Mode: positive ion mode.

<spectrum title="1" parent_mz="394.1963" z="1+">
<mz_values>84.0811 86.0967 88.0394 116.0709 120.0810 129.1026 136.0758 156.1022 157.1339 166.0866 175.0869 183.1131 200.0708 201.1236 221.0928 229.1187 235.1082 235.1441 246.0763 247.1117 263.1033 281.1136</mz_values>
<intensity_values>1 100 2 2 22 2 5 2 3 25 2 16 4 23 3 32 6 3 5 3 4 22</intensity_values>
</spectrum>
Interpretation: C19H28N3O6+; most likely C19H27N3O6 as [M+H]+. No structure assigned. (p = 1.00). RT 148 s.
Assigned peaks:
86.0967 C5H12N+
120.0810 C8H10N+
136.0758 C8H10NO+
166.0866 C9H12NO2+
183.1131 C9H15N2O2+
201.1236 C9H17N2O3+
229.1187 C10H17N2O4+
235.1082 C12H15N2O3+
246.0763 C13H12NO4+
263.1033 C13H15N2O4+
281.1136 C13H17N2O5+
Ranked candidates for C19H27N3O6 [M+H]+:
Ile-Asp-Phe, CCC(C)C(N)C(=O)NC(CC(=O)O)C(=O)NC(Cc1ccccc1)C(=O)O (30%)
Leu-Asp-Phe, CC(C)CC(N)C(=O)NC(CC(=O)O)C(=O)NC(Cc1ccccc1)C(=O)O (12%)
none of these (58%)

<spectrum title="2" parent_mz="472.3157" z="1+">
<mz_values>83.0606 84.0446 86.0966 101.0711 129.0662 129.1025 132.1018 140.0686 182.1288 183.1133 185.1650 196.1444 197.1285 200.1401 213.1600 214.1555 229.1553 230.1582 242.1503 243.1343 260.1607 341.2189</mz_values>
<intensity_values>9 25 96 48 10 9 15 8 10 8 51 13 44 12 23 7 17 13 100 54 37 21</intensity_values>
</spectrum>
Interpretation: Fragments with one fitting formula: 129.1025 C6H13N2O+, 129.0662 C5H9N2O2+, 101.0711 C4H9N2O+, 86.0966 C5H12N+, 84.0446 C4H6NO+, 83.0606 C4H7N2+. Commonly read as 86.0966 (leucine or isoleucine immonium), 84.0446 (glutamate or glutamine fragment), though other structures fit. Tentative formulas, best first: C27H42N3O4+, score 0.15. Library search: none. RT 149 s.

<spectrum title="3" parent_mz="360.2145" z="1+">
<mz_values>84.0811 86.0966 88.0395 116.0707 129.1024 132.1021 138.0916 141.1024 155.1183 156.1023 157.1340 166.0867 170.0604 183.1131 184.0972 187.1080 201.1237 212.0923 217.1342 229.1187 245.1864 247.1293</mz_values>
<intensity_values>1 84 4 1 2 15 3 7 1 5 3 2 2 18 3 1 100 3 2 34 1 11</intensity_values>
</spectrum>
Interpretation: Tentatively Leu-Asp-Ile, CCC(C)C(NC(=O)C(CC(=O)O)NC(=O)C(N)CC(C)C)C(=O)O or a related isomer (C16H29N3O6, [M+H]+). (p = 0.51). RT 143 s.
Assigned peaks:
86.0966 C5H12N+
132.1021 C6H14NO2+
141.1024 C7H13N2O+
156.1023 C8H14NO2+
183.1131 C9H15N2O2+
201.1237 C9H17N2O3+
229.1187 C10H17N2O4+
247.1293 C10H19N2O5+
Ranked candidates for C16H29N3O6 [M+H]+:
Ile-Asp-Ile, CCC(C)C(N)C(=O)NC(CC(=O)O)C(=O)NC(C(=O)O)C(C)CC (13%)
Leu-Asp-Ile, CCC(C)C(NC(=O)C(CC(=O)O)NC(=O)C(N)CC(C)C)C(=O)O (8%)
Ile-Asp-Leu, CCC(C)C(N)C(=O)NC(CC(=O)O)C(=O)NC(CC(C)C)C(=O)O (6%)
Leu-Asp-Leu, CC(C)CC(N)C(=O)NC(CC(=O)O)C(=O)NC(CC(C)C)C(=O)O (6%)
none of these (67%)

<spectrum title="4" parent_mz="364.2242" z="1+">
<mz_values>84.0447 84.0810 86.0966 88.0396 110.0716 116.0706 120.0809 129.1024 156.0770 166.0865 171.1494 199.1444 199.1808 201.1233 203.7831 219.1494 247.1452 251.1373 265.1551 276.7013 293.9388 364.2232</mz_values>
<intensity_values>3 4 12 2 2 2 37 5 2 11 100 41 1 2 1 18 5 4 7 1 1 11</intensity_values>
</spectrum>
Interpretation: Likely Val-Val-Phe, CC(C)C(N)C(=O)NC(C(=O)NC(Cc1ccccc1)C(=O)O)C(C)C or a close isomer (C19H29N3O4, [M+H]+). (p = 0.73). RT 148 s.
Assigned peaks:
84.0810 C5H10N+
86.0966 C5H12N+
120.0809 C8H10N+
129.1024 C6H13N2O+
166.0865 C9H12NO2+
171.1494 C9H19N2O+
199.1444 C10H19N2O2+
219.1494 C13H19N2O+
247.1452 C14H19N2O2+
265.1551 C14H21N2O3+ (C5H9NO lost)
364.2232 precursor
Ranked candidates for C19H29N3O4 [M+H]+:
Val-Val-Phe, CC(C)C(N)C(=O)NC(C(=O)NC(Cc1ccccc1)C(=O)O)C(C)C (73%)
none of these (27%)

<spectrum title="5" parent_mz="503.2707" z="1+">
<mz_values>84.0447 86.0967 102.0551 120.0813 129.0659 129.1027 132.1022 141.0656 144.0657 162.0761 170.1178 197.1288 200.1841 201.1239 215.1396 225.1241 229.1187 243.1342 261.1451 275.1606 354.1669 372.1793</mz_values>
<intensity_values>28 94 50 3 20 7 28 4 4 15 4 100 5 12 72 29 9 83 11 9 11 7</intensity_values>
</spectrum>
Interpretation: Tentatively CC(C)CC(N)C(=O)NC(CCC(=O)O)C(=O)NC(CCC(=O)O)C(=O)NC(CC(C)C)C(=O)O or a related isomer (C22H38N4O9, [M+H]+). Class: Polypeptides. (p = 0.52). RT 150 s.
Assigned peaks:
84.0447 C4H6NO+
86.0967 C5H12N+
102.0551 C4H8NO2+
129.0659 C5H9N2O2+
129.1027 C6H13N2O+
132.1022 C6H14NO2+
141.0656 C6H9N2O2+
162.0761 C6H12NO4+
170.1178 C9H16NO2+
197.1288 C10H17N2O2+
201.1239 C9H17N2O3+
215.1396 C10H19N2O3+
225.1241 C11H17N2O3+
229.1187 C10H17N2O4+
243.1342 C11H19N2O4+
261.1451 C11H21N2O5+
275.1606 C12H23N2O5+
354.1669 C16H24N3O6+
Ranked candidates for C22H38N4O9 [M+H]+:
CC(C)CC(N)C(=O)NC(CCC(=O)O)C(=O)NC(CCC(=O)O)C(=O)NC(CC(C)C)C(=O)O (34%)
none of these (66%)

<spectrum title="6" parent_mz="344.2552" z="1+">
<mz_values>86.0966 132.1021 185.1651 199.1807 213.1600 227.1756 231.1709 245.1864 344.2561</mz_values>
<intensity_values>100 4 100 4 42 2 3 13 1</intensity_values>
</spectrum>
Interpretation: Tentatively Val-Leu-Ile, CCC(C)C(NC(=O)C(CC(C)C)NC(=O)C(N)C(C)C)C(=O)O or a related isomer (C17H33N3O4, [M+H]+). (p = 0.51). RT 151 s.
Assigned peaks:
86.0966 C5H12N+
185.1651 C10H21N2O+
199.1807 C11H23N2O+
213.1600 C11H21N2O2+
245.1864 C12H25N2O3+ (C5H9NO lost)
344.2561 precursor

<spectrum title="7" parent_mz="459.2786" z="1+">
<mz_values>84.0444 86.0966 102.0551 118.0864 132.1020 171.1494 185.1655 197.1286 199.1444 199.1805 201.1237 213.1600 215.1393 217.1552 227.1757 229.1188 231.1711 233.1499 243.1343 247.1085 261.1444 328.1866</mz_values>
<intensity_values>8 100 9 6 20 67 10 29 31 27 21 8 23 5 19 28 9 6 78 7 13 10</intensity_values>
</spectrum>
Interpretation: Fragments with one fitting formula: 171.1494 C9H19N2O+, 132.1020 C6H14NO2+, 118.0864 C5H12NO2+, 102.0551 C4H8NO2+, 86.0966 C5H12N+, 84.0444 C4H6NO+. Commonly read as 86.0966 (leucine or isoleucine immonium), though other structures fit. Formula: undetermined. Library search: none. RT 140 s.

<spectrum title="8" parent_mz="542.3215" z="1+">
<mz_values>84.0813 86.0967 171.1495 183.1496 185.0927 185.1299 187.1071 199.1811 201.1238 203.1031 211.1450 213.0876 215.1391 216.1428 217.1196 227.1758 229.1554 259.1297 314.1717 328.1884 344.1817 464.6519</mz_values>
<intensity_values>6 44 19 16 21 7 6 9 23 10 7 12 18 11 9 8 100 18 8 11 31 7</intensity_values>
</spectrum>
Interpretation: C25H44N5O8+; most likely C25H43N5O8 as [M+H]+. No structure assigned. A better scan would help confirm this. (p = 0.85). RT 147 s.
Assigned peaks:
84.0813 C5H10N+
86.0967 C5H12N+
171.1495 C9H19N2O+
183.1496 C10H19N2O+
185.0927 C8H13N2O3+
187.1071 C8H15N2O3+
199.1811 C11H23N2O+
201.1238 C9H17N2O3+
203.1031 C8H15N2O4+
211.1450 C11H19N2O2+
213.0876 C9H13N2O4+
215.1391 C10H19N2O3+
217.1196 C9H17N2O4+
227.1758 C12H23N2O2+
229.1554 C11H21N2O3+
259.1297 C11H19N2O5+
314.1717 C14H24N3O5+
344.1817 C15H26N3O6+

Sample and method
Organism: Bacillus subtilis
Instrument: Q Exactive
Study design: Bacillus subtilis variants recovered before (pre-ST) and after (post-ST) coculture with the soil fungus Setophoma terrestris were profiled by LC-MS/MS. The study asks how the metabolome changed, notably lipopeptides, and what drives the gain of antifungal activity. Many runs here (Bsub4_N) are bioactivity-guided fractions.
Study: Bacillus-Fungus interaction IV
Tags: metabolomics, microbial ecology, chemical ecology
